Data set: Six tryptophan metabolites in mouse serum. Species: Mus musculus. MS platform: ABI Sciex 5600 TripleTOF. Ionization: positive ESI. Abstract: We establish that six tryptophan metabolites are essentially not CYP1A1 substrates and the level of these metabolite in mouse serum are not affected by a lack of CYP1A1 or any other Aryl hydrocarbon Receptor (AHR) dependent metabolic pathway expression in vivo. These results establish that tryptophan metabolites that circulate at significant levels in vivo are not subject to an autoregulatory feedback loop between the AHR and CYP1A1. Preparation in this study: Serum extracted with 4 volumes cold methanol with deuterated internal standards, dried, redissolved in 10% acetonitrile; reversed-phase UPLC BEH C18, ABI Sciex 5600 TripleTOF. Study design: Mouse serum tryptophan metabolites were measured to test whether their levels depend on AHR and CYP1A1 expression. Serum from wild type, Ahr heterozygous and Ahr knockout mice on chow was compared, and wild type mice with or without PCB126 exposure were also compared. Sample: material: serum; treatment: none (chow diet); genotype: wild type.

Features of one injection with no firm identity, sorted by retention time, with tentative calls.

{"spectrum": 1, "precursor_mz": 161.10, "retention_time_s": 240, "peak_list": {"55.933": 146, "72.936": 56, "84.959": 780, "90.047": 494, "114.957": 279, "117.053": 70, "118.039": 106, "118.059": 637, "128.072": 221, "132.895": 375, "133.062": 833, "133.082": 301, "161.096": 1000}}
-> Reads as inorganic or metal-containing ion. A better scan would help confirm this.

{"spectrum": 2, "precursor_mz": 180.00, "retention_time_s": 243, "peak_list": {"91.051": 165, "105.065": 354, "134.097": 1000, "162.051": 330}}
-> Reads as inorganic or metal-containing ion. A better scan would help confirm this.

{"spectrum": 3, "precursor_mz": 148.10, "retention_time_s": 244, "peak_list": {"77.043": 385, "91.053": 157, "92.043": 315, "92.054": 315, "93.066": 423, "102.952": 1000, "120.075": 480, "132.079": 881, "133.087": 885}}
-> Reads as inorganic or metal-containing ion. A better scan would help confirm this.

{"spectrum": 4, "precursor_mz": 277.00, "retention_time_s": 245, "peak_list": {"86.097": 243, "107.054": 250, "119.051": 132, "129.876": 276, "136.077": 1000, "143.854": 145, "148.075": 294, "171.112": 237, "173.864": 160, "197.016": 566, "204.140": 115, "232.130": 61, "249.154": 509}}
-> Reads as inorganic or metal-containing ion. A better scan would help confirm this.

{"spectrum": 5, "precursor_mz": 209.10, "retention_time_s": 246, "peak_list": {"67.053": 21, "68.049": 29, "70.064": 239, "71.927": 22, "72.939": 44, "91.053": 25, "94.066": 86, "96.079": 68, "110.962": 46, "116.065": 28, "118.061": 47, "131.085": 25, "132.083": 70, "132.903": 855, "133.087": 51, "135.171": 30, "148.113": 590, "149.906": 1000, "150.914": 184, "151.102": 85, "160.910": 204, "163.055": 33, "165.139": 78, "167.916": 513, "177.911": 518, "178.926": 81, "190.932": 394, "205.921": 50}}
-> Reads as inorganic or metal-containing ion. A better scan would help confirm this.

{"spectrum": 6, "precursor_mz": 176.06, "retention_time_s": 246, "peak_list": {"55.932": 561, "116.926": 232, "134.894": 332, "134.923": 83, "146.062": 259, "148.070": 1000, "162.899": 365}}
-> Reads as inorganic or metal-containing ion. A better scan would help confirm this.

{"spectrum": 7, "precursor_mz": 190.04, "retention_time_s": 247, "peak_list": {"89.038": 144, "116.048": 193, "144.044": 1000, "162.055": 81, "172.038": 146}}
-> Reads as inorganic or metal-containing ion. A better scan would help confirm this.

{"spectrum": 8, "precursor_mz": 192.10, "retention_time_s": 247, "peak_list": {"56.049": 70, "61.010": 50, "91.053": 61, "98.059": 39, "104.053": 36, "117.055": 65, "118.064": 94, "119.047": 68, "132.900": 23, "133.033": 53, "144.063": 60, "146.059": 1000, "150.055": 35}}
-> Reads as inorganic or metal-containing ion. A better scan would help confirm this. The spectrum may be mixed.

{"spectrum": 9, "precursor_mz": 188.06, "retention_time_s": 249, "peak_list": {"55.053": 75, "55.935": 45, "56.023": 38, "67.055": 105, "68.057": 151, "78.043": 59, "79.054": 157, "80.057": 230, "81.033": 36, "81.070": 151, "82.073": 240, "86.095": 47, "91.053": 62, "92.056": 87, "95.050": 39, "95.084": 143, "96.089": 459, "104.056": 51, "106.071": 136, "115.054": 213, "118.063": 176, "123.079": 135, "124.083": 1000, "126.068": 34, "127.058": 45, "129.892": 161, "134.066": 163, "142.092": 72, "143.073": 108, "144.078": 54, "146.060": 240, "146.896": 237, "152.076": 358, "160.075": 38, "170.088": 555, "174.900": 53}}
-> Reads as inorganic or metal-containing ion. A better scan would help confirm this.

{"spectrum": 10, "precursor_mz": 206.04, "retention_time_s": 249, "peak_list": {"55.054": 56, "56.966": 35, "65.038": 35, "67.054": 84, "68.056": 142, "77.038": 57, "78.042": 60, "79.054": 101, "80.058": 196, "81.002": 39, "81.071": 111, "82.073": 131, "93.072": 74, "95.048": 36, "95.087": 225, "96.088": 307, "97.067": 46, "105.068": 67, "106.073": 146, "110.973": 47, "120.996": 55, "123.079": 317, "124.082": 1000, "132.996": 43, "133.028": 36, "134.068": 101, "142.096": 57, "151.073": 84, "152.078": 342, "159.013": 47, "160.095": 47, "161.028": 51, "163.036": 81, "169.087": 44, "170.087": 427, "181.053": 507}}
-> Reads as siloxane background ion. A better scan would help confirm this.

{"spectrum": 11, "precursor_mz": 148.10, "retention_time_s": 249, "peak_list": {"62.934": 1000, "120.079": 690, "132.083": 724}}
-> Reads as inorganic or metal-containing ion. A better scan would help confirm this.

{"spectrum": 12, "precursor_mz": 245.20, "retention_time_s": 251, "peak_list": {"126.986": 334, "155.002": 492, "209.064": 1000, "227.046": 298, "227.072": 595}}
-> Reads as inorganic or metal-containing ion. A better scan would help confirm this.

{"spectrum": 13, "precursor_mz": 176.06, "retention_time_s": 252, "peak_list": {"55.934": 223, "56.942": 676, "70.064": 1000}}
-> Reads as inorganic or metal-containing ion. A better scan would help confirm this.

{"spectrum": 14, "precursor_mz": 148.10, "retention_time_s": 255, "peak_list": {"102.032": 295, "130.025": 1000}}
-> Reads as inorganic or metal-containing ion. A better scan would help confirm this.

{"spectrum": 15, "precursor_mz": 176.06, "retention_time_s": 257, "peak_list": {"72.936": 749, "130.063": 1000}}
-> Reads as inorganic or metal-containing ion. A better scan would help confirm this.
